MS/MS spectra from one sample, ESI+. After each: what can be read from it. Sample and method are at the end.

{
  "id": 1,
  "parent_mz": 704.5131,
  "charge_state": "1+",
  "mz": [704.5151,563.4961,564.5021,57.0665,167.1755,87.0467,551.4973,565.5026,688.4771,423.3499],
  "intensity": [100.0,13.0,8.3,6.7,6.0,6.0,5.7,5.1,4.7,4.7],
  "ann": ["C38H75NO8P+ precursor","","","","","","","","","C26H47O4+"]
}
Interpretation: C38H75NO8P+; most likely C38H74NO8P as [M+H]+. No structure assigned. This scan alone may not settle the call. Estimated probability 0.76. Eluted at 2.3 min.

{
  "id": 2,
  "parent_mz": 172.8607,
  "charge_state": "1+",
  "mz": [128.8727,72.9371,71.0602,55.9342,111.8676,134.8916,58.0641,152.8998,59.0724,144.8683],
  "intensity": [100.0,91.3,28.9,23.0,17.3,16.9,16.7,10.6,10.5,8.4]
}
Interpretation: Reads as inorganic or metal-containing ion. Estimated probability 0.80. Eluted at 4.1 min.

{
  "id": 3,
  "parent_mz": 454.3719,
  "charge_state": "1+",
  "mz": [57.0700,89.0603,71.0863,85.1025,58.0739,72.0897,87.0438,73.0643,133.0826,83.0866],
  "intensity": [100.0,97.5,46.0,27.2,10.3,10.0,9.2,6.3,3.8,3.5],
  "ann": ["C4H9+","C4H9O2+","C5H11+","C6H13+","","","C4H7O2+","C4H9O+","",""]
}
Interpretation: Tentatively CCCCCCCCCCCOCCOCCOCCOCCOCCOCCO or a related isomer (C23H48O7, [M+NH4]+). Estimated probability 0.53. Eluted at 2.5 min.
Chance of each structure for C23H48O7 [M+NH4]+: CCCCCCCCCCCOCCOCCOCCOCCOCCOCCO 0.53; none of these 0.47

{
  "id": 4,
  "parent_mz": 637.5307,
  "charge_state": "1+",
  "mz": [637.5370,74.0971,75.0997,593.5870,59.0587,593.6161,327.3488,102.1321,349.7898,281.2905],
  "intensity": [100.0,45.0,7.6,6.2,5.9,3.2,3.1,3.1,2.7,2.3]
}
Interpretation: Fragments with one fitting formula: 74.0971 C4H12N+, 59.0587 C2H7N2+. Formula: undetermined. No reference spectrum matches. Eluted at 4.0 min.

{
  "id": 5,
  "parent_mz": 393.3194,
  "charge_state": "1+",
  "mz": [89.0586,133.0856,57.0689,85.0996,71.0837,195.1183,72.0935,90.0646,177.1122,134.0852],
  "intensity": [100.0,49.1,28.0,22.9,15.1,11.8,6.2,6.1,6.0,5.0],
  "ann": ["","","C4H9+","C6H13+","C5H11+","","","","",""]
}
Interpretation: Tentatively 2-[2-[2-[2-(2-undecoxyethoxy)ethoxy]ethoxy]ethoxy]ethanol, CCCCCCCCCCCOCCOCCOCCOCCOCCO or a related isomer (C21H44O6, [M+H]+). Class: Organooxygen compounds. Estimated probability 0.69. Eluted at 2.5 min.
Chance of each structure for C21H44O6 [M+H]+: 2-[2-[2-[2-(2-undecoxyethoxy)ethoxy]ethoxy]ethoxy]ethanol, CCCCCCCCCCCOCCOCCOCCOCCOCCO 0.69; none of these 0.31

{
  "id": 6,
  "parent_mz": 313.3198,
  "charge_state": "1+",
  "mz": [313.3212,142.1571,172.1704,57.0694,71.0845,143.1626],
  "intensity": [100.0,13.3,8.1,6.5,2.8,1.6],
  "ann": ["C19H41N2O+ precursor","C9H20N+","C10H22NO+","C4H9+","C5H11+",""]
}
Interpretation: C19H41N2O+; most likely C19H40N2O as [M+H]+. No structure assigned. Estimated probability 0.78. Eluted at 2.3 min.

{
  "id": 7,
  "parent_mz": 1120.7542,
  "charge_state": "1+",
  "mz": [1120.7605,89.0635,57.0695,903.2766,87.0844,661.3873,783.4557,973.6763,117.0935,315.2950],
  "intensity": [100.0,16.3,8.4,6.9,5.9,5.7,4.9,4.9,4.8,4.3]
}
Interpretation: Fragments with one fitting formula: 57.0695 C4H9+. Formula: undetermined. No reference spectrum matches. Eluted at 3.3 min.

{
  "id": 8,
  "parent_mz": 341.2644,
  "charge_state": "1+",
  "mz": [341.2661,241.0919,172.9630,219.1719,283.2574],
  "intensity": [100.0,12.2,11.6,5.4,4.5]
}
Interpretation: Ion formula C18H38NaO4+; adduct and structure open. Another ion of the same compound would help confirm this. Eluted at 2.7 min.

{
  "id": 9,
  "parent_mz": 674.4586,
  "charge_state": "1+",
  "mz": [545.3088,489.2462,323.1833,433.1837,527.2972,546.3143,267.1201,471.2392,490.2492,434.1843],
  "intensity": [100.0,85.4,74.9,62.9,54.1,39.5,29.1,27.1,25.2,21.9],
  "ann": ["C31H45O8+","C27H37O8+","C18H27O5+","C23H29O8+","","","C14H19O5+","","",""]
}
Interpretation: [M+NH4]+ of C39H60O8, probably CC(C)(C)c1cc(CCC(=O)OCC(CO)(CO)COC(=O)CCc2cc(C(C)(C)C)c(O)c(C(C)(C)C)c2)cc(C(C)(C)C)c1O. Class: Benzene and substituted derivatives. Estimated probability 0.73. Eluted at 2.8 min.
Chance of each structure for C39H60O8 [M+NH4]+: CC(C)(C)c1cc(CCC(=O)OCC(CO)(CO)COC(=O)CCc2cc(C(C)(C)C)c(O)c(C(C)(C)C)c2)cc(C(C)(C)C)c1O 0.73; none of these 0.27

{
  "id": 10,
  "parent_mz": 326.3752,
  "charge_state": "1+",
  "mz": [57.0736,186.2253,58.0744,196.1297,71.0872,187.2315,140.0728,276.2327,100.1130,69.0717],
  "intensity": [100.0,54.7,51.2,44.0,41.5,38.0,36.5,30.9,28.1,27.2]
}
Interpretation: Tentative composition C22H48N+. Some main peaks are unassigned, so the spectrum may be mixed. Eluted at 4.0 min.

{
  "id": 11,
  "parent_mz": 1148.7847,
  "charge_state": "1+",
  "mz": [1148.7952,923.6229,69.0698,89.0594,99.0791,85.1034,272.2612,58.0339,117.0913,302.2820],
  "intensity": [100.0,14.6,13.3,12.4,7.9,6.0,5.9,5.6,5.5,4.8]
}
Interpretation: Fragments with one fitting formula: 89.0594 C4H9O2+, 69.0698 C5H9+. Commonly read as 89.0594 (polyethylene glycol unit), though other structures fit. Formula: undetermined. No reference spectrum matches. Eluted at 3.5 min.

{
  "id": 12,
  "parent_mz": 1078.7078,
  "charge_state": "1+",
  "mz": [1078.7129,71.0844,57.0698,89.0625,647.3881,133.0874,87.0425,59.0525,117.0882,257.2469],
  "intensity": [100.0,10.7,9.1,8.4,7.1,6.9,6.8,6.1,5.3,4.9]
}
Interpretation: Fragments with one fitting formula: 87.0425 C4H7O2+, 71.0844 C5H11+, 57.0698 C4H9+. Formula: undetermined. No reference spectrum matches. Eluted at 3.1 min.

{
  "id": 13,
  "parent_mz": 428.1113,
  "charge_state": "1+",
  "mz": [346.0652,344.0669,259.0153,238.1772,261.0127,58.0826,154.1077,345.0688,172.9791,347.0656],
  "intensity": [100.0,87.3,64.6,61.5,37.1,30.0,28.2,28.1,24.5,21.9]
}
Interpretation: C19H24Cl2N3O4+; most likely C19H23Cl2N3O4 as [M+H]+. No structure assigned. This scan alone may not settle the call. Estimated probability 0.81. Eluted at 2.2 min.

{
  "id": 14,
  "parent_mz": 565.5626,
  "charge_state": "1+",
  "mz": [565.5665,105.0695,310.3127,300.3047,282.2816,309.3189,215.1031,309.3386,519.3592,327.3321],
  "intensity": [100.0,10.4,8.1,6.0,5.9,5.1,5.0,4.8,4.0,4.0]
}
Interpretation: Ion formula C36H73N2O2+; adduct and structure open. This scan alone may not settle the call. Eluted at 3.0 min.

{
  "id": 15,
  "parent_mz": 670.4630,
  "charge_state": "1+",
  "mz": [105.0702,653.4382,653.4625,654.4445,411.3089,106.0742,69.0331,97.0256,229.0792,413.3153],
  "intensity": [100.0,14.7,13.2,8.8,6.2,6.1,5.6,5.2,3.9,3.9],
  "ann": ["C8H9+","C40H61O7+ loss of NH3","","","C24H43O5+","","C4H5O+","","",""]
}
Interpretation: C40H64NO7+; most likely C40H60O7 as [M+NH4]+. No structure assigned. Estimated probability 0.71. Eluted at 3.3 min.
Chance of each structure for C40H60O7 [M+NH4]+: CCCCCCCCCCCCCCCCCC(=O)OCC(O)C1OC(c2ccc(C)cc2)OC2COC(c3ccc(C)cc3)OC21 0.48; none of these 0.52

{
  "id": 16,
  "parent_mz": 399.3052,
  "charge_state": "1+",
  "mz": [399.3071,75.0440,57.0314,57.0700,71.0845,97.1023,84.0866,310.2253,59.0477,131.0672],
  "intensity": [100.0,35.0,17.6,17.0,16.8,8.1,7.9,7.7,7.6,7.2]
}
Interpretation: Fragments with one fitting formula: 97.1023 C7H13+, 75.0440 C3H7O2+, 71.0845 C5H11+, 59.0477 C3H7O+, 57.0700 C4H9+. Formula: undetermined. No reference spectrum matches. Eluted at 2.7 min.

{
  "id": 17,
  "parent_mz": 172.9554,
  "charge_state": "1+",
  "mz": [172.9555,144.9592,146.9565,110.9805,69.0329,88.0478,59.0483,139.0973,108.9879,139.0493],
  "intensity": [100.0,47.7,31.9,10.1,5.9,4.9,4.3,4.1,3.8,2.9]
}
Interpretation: Reads as inorganic or metal-containing ion. Estimated probability 0.80. Eluted at 2.3 min.

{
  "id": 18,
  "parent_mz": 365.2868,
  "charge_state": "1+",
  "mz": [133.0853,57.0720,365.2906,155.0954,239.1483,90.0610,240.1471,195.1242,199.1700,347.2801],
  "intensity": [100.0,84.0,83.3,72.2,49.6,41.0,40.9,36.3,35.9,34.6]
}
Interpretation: Ion formula C19H41O6+; adduct and structure open. This scan alone may not settle the call. Eluted at 2.3 min.

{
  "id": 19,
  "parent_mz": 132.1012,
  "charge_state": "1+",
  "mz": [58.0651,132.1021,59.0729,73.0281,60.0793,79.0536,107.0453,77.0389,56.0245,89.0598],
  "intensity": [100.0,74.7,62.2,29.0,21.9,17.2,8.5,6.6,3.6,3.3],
  "ann": ["C3H8N+ loss of C3H6O2","C6H14NO2+ precursor","","C3H5O2+ loss of C3H9N","C3H10N+ loss of C3H4O2","C6H7+ loss of 2 H2O + NH3","","","",""]
}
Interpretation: C6H14NO2+; most likely C6H13NO2 as [M+H]+. No structure assigned. Estimated probability 0.90. Eluted at 2.3 min.
Chance of each structure for C6H13NO2 [M+H]+: Beta-alanine betaine, C[N+](C)(C)CCC(=O)[O-] 0.56; none of these 0.44

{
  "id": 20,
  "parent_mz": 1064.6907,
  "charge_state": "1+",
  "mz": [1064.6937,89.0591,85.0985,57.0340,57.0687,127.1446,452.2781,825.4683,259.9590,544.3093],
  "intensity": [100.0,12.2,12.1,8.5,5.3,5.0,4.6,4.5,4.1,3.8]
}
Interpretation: Fragments with one fitting formula: 89.0591 C4H9O2+, 57.0687 C4H9+, 57.0340 C3H5O+. Commonly read as 89.0591 (polyethylene glycol unit), though other structures fit. Formula: undetermined. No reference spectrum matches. Eluted at 3.0 min.

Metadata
Sample origin: Antarctic bacteria
Acquired on: Agilent QTOF
Dataset: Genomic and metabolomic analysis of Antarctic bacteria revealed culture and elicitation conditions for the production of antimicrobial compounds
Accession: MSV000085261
